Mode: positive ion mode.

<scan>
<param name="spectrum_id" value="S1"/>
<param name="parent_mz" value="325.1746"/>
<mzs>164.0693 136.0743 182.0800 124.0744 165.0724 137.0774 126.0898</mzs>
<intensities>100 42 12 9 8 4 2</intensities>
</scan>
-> Tentative composition C16H25N2O5+. This spectrum alone may not be enough to confirm it. (p = 0.72). RT 221 s.

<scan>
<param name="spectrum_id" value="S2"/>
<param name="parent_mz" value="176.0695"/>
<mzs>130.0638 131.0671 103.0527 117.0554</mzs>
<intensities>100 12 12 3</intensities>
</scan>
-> Precursor loses CH2O2 to 130.0638. Assigned ions: 130.0638 C9H8N+, 103.0527 C8H7+. Likely Indole-3-acetic acid, O=C(O)Cc1c[nH]c2ccccc12 (C10H9NO2, [M+H]+). Likely class: Indoles and derivatives. (p = 0.71). RT 231 s.
Candidates for C10H9NO2 [M+H]+, with the chance of each: Indole-3-acetic acid, O=C(O)Cc1c[nH]c2ccccc12 (0.71) | something else (0.29)

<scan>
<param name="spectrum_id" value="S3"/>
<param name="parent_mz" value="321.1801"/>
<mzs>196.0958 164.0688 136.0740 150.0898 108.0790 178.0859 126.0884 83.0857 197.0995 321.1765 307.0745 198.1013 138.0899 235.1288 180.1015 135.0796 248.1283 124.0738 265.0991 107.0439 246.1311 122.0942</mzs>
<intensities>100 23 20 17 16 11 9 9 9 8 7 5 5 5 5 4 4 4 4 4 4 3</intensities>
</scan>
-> Tentative composition C17H25N2O4+. A better scan would help confirm this. (p = 0.79). RT 239 s.

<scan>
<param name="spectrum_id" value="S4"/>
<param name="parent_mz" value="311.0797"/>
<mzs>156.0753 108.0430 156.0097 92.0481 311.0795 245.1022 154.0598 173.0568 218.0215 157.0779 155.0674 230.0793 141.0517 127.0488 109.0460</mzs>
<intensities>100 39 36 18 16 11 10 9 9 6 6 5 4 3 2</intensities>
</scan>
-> Likely Sulfadimethoxine, COc1cc(NS(=O)(=O)c2ccc(N)cc2)nc(OC)n1 (C12H14N4O4S, [M+H]+). Likely class: Benzene and substituted derivatives. (p = 0.79). RT 261 s.
Candidates for C12H14N4O4S [M+H]+, with the chance of each: Sulfadimethoxine, COc1cc(NS(=O)(=O)c2ccc(N)cc2)nc(OC)n1 (0.79) | sulphamoprine, COc1cc(OC)nc(NS(=O)(=O)c2ccc(N)cc2)n1 (0.09) | Sulfadoxine, COc1ncnc(NS(=O)(=O)c2ccc(N)cc2)c1OC (0.05) | something else (0.07)

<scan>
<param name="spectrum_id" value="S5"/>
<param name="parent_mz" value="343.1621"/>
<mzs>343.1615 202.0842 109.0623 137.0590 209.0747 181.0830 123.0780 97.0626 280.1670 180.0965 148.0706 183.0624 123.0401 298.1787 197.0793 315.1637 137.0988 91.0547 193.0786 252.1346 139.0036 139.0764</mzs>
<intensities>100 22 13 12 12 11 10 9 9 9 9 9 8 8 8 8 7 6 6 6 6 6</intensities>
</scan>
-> Precursor loses CO to 315.1637. Ion C17H24N2NaO4+, likely [M+Na]+ of C17H24N2O4; structure open. This ion alone may not settle the call. (p = 0.73). RT 268 s.

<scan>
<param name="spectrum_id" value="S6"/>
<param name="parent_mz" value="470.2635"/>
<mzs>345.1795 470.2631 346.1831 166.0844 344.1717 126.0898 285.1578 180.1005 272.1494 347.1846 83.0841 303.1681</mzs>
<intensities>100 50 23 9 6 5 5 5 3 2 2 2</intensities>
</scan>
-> Candidate ion formulas, none certain: C26H36N3O5+ (97% of fragment height). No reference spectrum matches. RT 269 s.

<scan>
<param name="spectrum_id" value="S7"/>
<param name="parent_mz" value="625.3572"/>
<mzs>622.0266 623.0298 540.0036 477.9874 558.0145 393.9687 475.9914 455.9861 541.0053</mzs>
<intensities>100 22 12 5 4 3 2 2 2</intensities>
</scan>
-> Ion formula C34H49N4O7+; adduct and structure open. A better scan would help confirm this. Some main peaks are unassigned, so the spectrum may be mixed. RT 281 s.

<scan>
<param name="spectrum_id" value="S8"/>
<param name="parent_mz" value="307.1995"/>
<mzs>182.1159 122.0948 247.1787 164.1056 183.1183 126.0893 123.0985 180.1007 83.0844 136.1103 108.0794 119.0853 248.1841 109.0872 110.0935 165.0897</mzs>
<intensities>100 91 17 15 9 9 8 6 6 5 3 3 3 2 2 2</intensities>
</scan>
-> Precursor loses C2H4O2 to 247.1787. Tentative composition C17H27N2O3+. (p = 0.51). RT 293 s.

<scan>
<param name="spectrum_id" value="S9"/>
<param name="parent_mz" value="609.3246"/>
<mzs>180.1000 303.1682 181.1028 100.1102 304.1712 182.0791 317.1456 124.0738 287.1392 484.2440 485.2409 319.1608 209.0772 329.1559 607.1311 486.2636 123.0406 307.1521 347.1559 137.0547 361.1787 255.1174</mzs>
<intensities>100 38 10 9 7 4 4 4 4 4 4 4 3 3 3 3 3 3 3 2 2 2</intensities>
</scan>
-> Ion C33H45N4O7+, likely [M+H]+ of C33H44N4O7; structure open. Likely class: Tetrapyrroles and derivatives. (p = 0.84). RT 298 s.
Candidates for C33H44N4O7 [M+H]+, with the chance of each: CCC1=C(C)C(Cc2[nH]c(Cc3[nH]c(CC4NC(=O)C(C)=C4CCO)c(C)c3CCC(=O)O)c(CCC(=O)O)c2C)NC1=O (0.30) | CC=C1C(=O)NC(Cc2[nH]c(Cc3[nH]c(=CC4NC(=O)C(C)C4CC)c(=CO)c3CCC(=O)O)c(CCC(=O)O)c2C)C1C (0.04) | CCC1C(=O)NC(Cc2[nH]c(Cc3[nH]c(C=C4NC(=O)C(C)C4CC)c(C)c3CCC(=O)O)c(CCC(=O)O)c2C)C1=CO (0.04) | something else (0.62)

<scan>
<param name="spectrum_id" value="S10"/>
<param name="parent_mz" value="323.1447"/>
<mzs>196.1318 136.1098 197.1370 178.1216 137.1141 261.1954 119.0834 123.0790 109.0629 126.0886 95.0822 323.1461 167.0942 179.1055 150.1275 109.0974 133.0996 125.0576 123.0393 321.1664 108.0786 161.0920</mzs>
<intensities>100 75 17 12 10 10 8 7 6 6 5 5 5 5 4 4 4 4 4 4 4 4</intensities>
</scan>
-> Tentative composition C15H24NaO6+. This spectrum alone may not be enough to confirm it. RT 305 s.

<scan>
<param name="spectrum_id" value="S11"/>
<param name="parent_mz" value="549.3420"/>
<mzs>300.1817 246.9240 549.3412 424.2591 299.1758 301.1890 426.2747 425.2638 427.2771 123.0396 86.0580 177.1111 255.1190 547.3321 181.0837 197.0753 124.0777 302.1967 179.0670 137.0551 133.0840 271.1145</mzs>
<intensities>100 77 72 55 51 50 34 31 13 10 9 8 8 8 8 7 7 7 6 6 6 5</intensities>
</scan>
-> Ion C32H45N4O4+, likely [M+H]+ of C32H44N4O4; structure open. Likely class: Tetrapyrroles and derivatives. A better scan would help confirm this. (p = 0.89). RT 307 s.

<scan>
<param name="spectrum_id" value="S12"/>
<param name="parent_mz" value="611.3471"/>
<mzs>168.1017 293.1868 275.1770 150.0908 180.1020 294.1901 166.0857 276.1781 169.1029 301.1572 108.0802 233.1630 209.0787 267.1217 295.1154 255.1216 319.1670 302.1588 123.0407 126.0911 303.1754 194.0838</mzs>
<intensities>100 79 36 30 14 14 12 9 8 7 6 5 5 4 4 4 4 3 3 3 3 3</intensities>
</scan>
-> Tentative composition C33H47N4O7+. Likely class: Tetrapyrroles and derivatives. (p = 0.85). RT 319 s.

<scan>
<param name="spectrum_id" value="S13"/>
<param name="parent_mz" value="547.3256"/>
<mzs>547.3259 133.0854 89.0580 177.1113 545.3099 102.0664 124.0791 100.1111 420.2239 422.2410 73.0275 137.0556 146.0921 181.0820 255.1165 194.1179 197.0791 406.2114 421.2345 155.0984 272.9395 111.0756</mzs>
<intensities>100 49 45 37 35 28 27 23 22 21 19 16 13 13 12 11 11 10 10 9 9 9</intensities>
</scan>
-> Fragments with one fitting formula: 100.1111 C6H14N+, 89.0580 C4H9O2+, 73.0275 C3H5O2+. No confident formula. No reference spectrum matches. RT 325 s.

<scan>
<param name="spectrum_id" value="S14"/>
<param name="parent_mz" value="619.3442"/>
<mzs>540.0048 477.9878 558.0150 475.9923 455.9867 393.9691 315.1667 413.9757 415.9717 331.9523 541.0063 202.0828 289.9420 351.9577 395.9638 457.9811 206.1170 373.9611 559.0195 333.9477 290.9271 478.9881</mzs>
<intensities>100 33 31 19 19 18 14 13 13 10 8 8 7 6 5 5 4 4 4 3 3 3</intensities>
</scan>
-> Tentative composition C33H48N4NaO6+. A better scan would help confirm this. Some main peaks are unassigned, so the spectrum may be mixed. RT 354 s.

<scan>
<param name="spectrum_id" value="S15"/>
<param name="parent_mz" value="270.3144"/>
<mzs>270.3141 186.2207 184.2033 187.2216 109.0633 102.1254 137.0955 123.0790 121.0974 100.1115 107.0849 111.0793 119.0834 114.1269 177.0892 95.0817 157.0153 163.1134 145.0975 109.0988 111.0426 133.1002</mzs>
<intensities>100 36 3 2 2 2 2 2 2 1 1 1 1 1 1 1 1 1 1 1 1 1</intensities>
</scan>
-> Ion formula C18H40N+; adduct and structure open. A better scan would help confirm this. (p = 0.97). RT 402 s.

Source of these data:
Species named by the depositors: Homo sapiens
Instrument: maXis
Sample: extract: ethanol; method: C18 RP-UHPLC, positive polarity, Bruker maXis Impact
Study: CIAO C18-LC-MS/MS Positive Polarity
MassIVE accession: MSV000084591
